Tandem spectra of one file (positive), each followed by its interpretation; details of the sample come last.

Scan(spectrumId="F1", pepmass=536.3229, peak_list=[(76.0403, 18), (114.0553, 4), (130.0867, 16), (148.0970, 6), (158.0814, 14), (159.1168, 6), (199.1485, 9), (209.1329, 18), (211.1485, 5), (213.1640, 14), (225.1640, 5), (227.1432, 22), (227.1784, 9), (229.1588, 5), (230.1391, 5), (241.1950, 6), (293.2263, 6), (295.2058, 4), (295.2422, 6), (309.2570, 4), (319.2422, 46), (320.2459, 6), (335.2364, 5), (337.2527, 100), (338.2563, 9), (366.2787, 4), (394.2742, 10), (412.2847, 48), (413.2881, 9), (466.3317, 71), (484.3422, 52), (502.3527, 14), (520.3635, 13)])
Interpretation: Low-mass fragments fit 159.1168 C12H15+, 148.0970 C6H14NO3+, 76.0403 C2H6NO2+. It comes off at 482 s.

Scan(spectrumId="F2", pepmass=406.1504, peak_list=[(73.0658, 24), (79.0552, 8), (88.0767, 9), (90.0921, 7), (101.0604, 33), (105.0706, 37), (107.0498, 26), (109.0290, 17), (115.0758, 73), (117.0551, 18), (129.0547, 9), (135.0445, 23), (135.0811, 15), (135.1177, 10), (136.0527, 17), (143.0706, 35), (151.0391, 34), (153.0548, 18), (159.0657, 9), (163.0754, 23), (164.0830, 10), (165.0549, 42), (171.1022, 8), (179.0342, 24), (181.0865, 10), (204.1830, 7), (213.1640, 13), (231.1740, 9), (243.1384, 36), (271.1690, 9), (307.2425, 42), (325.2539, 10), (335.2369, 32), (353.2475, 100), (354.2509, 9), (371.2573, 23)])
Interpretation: Tentative composition C20H24NO8+. A better scan would help confirm this. Confidence 0.62. It comes off at 483 s.
Peak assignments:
73.0658 = C4H9O+
79.0552 = C6H7+
101.0604 = C5H9O2+
105.0706 = C8H9+
107.0498 = C7H7O+
109.0290 = C6H5O2+
115.0758 = C6H11O2+
117.0551 = C5H9O3+
129.0547 = C6H9O3+
135.0445 = C8H7O2+
135.0811 = C9H11O+
135.1177 = C10H15+
136.0527 = C8H8O2+•
151.0391 = C8H7O3+
153.0548 = C8H9O3+
159.0657 = C7H11O4+
163.0754 = C10H11O2+
164.0830 = C10H12O2+•
165.0549 = C9H9O3+
171.1022 = C9H15O3+
179.0342 = C9H7O4+
181.0865 = C10H13O3+
213.1640 = C16H21+
243.1384 = C16H19O2+
271.1690 = C18H23O2+

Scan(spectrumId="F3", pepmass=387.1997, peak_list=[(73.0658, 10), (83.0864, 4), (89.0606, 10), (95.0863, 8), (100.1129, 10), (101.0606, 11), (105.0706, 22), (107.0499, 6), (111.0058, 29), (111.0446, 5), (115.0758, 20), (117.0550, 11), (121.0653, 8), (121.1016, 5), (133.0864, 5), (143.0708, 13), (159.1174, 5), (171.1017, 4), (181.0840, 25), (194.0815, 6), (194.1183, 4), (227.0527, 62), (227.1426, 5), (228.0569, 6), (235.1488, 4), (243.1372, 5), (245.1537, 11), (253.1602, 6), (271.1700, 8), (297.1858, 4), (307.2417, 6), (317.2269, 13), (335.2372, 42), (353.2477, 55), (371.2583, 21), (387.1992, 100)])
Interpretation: Low-mass fragments fit 159.1174 C12H15+, 121.1016 C9H13+, 117.0550 C5H9O3+, 111.0446 C6H7O2+, 107.0499 C7H7O+, 105.0706 C8H9+, 101.0606 C5H9O2+, 100.1129 C6H14N+, 95.0863 C7H11+, 89.0606 C4H9O2+, 83.0864 C6H11+, 73.0658 C4H9O+. Commonly read as 89.0606 (polyethylene glycol unit), though other structures fit. It comes off at 483 s.

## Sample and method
Organism: Fusarium fujikuroi
MS platform: Q Exactive
Treatment: unconditioned medium control
Material: culture extract
Medium: high-nitrogen ICI medium (60 mM NH4NO3)
Dataset: Fusarium
